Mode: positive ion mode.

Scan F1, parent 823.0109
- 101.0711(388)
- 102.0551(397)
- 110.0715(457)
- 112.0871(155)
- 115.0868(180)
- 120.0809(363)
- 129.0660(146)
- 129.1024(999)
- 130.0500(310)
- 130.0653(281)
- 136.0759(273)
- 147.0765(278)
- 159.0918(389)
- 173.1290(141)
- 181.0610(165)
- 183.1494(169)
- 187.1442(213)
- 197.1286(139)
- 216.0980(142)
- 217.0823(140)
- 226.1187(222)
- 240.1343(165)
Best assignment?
Unassigned. Retention time: 1735 s.

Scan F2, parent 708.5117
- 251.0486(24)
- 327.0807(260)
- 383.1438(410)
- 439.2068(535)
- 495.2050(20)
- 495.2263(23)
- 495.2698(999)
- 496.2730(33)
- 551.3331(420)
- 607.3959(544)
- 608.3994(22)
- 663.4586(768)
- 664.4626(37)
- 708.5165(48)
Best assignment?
Candidate ion formulas, none certain: C51H66NO+, score 0.09. Retention time: 1980 s.

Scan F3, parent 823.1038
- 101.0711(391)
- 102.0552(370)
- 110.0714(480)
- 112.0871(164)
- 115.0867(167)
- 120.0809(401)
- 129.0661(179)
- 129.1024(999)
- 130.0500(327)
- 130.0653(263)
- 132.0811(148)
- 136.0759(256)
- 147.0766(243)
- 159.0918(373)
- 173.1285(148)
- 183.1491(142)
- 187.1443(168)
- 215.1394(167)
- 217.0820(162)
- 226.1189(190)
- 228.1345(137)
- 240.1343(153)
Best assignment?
Not annotated. Retention time: 1734 s.

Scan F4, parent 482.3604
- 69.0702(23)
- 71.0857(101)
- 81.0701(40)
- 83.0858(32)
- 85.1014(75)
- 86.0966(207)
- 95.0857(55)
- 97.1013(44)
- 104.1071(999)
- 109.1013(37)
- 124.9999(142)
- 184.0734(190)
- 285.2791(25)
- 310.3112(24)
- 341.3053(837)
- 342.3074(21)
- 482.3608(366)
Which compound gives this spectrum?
Fragment formulas: 341.3053 C21H41O3+, 184.0734 C5H15NO4P+, 104.1071 C5H14NO+, 86.0966 C5H12N+. A weak lead: LPC O-16:0, C24H52NO6P, [M+H]+. (p = 0.61). Retention time: 1892 s.

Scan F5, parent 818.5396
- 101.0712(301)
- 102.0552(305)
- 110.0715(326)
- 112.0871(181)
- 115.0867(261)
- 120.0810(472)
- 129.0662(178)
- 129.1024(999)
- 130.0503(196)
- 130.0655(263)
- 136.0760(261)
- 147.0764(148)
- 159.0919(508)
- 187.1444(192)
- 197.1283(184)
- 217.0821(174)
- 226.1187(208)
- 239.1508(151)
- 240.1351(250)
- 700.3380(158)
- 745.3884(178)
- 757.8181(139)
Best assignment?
No annotation. Retention time: 1734 s.

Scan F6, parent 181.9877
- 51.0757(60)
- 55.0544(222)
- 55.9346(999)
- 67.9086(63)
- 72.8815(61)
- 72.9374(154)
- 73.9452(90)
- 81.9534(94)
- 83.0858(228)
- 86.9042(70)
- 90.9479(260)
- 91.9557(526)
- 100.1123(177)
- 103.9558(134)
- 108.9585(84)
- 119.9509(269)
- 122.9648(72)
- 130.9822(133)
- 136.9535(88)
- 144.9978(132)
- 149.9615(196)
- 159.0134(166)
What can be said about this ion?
Likely inorganic or metal-containing ion. (p = 0.80). Retention time: 1003 s.

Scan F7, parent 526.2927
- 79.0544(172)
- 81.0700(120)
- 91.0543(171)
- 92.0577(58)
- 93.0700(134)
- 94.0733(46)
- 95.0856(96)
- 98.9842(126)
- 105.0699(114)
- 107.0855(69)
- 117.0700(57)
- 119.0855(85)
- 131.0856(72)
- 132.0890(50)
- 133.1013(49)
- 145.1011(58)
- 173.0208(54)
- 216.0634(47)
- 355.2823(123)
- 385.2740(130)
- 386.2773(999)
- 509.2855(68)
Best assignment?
Precursor loses C2H8NO4P to 385.2740. Fragment formulas: 98.9842 H4O4P+, 93.0700 C7H9+, 91.0543 C7H7+, 79.0544 C6H7+. Ion formula probably C27H45NO7P+. Retention time: 1838 s.

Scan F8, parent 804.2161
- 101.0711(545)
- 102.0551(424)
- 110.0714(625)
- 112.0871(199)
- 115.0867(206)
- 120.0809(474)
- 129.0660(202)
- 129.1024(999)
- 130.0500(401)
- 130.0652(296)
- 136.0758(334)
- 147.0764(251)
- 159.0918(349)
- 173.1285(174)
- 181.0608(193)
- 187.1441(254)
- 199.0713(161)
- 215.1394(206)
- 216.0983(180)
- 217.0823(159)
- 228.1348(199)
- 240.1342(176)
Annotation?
Unknown. Retention time: 1735 s.

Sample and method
Species: Mus musculus
Instrument: Orbitrap ID-X
Study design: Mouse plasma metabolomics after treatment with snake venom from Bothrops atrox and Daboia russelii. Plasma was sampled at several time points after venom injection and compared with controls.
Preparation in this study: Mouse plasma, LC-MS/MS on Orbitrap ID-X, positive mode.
Material: plasma
Method: positive mode, Orbitrap ID-X
Treatment: untreated control
Data set: Snake Metabolomics bothrops Daboia
Keywords: Snake Metabolomics
Accession: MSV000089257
